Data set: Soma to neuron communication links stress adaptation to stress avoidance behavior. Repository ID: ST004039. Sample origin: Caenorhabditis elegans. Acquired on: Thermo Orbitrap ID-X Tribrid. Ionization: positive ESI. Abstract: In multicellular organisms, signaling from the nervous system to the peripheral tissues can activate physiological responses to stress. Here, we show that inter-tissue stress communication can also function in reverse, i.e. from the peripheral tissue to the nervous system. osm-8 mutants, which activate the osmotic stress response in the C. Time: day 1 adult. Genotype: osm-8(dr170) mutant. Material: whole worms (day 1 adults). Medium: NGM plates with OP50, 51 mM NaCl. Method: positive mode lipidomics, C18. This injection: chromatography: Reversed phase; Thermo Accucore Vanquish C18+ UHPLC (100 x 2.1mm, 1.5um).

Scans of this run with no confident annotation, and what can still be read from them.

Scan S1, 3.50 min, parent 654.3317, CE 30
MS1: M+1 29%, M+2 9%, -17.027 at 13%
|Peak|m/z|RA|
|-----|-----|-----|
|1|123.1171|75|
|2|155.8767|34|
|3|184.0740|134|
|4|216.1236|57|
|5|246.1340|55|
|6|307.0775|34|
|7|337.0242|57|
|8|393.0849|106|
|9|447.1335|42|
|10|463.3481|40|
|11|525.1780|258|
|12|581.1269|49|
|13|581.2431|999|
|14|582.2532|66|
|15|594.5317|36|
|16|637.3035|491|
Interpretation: Best ion formula, uncertain: C33H54NO8P2+. Estimated probability 0.58.
Assigned peaks: 637.3035 = C33H51O8P2+ | 581.2431 = C29H43O8P2+ | 525.1780 = C25H35O8P2+ | 447.1335 = C19H29O8P2+ | 393.0849 = C15H23O8P2+ | 246.1340 = C11H20NO5+ | 216.1236 = C10H18NO4+ | 184.0740 = C5H15NO4P+ | 123.1171 = C9H15+
Chance of each structure for C33H50O8P2 [M+NH4]+: 0.33 CC(C)(C)c1ccc(OP2(=O)OCC3(CO2)COP(=O)(Oc2ccc(C(C)(C)C)cc2C(C)(C)C)OC3)c(C(C)(C)C)c1 | 0.67 not listed

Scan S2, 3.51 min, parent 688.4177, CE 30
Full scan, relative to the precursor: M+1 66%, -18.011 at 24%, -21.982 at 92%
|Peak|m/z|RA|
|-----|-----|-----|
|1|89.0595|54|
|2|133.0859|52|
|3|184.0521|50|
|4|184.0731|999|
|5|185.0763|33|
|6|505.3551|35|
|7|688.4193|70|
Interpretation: Likely formula C35H62NO10P ([M+H]+, ion C35H63NO10P+). Estimated probability 0.84.
Assigned peaks: 688.4193 = precursor | 184.0731 = C5H15NO4P+

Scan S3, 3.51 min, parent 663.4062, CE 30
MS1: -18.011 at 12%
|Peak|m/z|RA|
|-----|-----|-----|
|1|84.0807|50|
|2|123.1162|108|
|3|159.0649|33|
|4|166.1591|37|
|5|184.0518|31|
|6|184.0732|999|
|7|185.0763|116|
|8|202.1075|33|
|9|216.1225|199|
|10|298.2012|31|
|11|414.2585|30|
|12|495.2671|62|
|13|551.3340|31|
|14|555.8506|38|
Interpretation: Probably PS 27:2, C33H60NO10P, as [M+H]+. The selected precursor is its M+1 isotope peak. Estimated probability 0.82.

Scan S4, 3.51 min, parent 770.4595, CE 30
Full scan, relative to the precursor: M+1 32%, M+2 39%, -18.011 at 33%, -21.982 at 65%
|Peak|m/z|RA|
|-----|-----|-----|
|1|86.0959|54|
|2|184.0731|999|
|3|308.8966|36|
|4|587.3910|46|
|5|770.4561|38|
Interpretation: Best ion formula, uncertain: C38H70NNaO11P+. Another ion of the same compound would help confirm this. Estimated probability 0.64.
Assigned peaks: 770.4561 = precursor | 86.0959 = C5H12N+

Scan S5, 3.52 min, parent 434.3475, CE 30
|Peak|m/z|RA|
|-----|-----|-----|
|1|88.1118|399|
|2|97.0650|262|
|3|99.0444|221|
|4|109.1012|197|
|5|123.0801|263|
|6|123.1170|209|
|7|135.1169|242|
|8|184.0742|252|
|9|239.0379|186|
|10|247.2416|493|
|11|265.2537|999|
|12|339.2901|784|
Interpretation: Best ion formula, uncertain: C23H48NO6+. The spectrum may be mixed.

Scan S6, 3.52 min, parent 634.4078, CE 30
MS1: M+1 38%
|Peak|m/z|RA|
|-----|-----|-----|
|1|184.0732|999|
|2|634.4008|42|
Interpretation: Probably PS 26:0, C32H62NO10P, as [M+H-H2O]+. Estimated probability 0.72.
Assigned peaks: 634.4008 = precursor | 184.0732 = C5H15NO4P+

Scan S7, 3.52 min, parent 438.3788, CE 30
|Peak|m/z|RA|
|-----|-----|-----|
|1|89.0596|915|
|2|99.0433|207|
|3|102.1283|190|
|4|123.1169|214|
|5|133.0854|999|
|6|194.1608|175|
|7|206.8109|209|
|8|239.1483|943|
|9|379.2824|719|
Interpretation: Likely formula C23H48O6 ([M+NH4]+, ion C23H52NO6+). Likely class: Organooxygen compounds. Estimated probability 0.82. The spectrum may be mixed.
Assigned peaks: 239.1483 = C10H23O6+ | 123.1169 = C9H15+ | 99.0433 = C5H7O2+
Chance of each structure for C23H48O6 [M+NH4]+: 0.25 2-[2-[2-[2-(2-tridecoxyethoxy)ethoxy]ethoxy]ethoxy]ethanol, CCCCCCCCCCCCCOCCOCCOCCOCCOCCO | 0.04 CCCCCCCCCCCC(C)OCCOCCOCCOCCOCCO (in silico) | 0.71 not listed

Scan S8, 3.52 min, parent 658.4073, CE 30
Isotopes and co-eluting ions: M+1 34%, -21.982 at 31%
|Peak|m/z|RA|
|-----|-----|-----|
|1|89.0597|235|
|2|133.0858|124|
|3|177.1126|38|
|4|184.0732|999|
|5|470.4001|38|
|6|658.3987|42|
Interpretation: Tentatively the lipid PS O-28:4 (C34H60NO9P, [M+H]+). Estimated probability 0.57.
Assigned peaks: 184.0732 = C5H15NO4P+

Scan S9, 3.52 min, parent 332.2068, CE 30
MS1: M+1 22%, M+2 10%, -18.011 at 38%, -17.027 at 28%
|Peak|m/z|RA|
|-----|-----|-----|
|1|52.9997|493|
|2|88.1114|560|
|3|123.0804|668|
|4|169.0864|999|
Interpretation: Best ion formula, uncertain: C16H30NO6+. This scan alone may not settle the call. Estimated probability 0.88.
Assigned peaks: 169.0864 = C9H13O3+ | 123.0804 = C8H11O+ | 88.1114 = C5H14N+

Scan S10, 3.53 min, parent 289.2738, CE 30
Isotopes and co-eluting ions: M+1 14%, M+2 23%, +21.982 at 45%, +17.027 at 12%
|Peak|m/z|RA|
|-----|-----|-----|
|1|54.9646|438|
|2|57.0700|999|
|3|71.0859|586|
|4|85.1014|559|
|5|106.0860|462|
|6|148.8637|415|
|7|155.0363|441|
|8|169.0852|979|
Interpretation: Best ion formula, uncertain: C17H37O3+. Some main peaks are unassigned, so the spectrum may be mixed.

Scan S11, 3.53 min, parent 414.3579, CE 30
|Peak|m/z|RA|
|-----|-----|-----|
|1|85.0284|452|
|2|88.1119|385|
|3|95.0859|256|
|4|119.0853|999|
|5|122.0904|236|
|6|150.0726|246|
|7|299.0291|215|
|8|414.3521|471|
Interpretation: Best ion formula, uncertain: C24H48NO4+. Estimated probability 0.59. The spectrum may be mixed.
Assigned peaks: 119.0853 = C9H11+ | 95.0859 = C7H11+ | 88.1119 = C5H14N+ | 85.0284 = C4H5O2+

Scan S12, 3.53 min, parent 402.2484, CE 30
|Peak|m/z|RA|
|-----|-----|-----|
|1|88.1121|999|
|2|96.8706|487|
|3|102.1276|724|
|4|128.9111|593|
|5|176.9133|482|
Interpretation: Best ion formula, uncertain: C20H36NO7+. This scan alone may not settle the call. Estimated probability 0.79. The spectrum may be mixed.
Assigned peaks: 102.1276 = C6H16N+ | 88.1121 = C5H14N+

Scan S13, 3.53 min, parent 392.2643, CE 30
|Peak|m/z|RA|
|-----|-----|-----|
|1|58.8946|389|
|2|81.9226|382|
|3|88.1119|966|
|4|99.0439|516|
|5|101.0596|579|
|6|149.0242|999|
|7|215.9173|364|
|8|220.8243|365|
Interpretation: Best ion formula, uncertain: C19H38NO7+. Another ion of the same compound would help confirm this. The spectrum may be mixed.

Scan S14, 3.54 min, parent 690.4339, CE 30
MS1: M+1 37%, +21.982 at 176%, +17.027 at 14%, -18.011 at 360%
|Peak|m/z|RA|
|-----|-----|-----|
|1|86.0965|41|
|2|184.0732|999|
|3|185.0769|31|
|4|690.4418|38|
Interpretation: Best ion formula, uncertain: C35H65NO10P+. Another ion of the same compound would help confirm this. Estimated probability 0.78.
Assigned peaks: 184.0732 = C5H15NO4P+ | 86.0965 = C5H12N+

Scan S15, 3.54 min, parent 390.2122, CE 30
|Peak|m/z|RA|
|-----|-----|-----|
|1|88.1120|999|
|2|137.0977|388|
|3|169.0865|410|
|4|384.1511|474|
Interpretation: Best ion formula, uncertain: C18H32NO8+. This scan alone may not settle the call. Estimated probability 0.80. The spectrum may be mixed.
Assigned peaks: 169.0865 = C9H13O3+
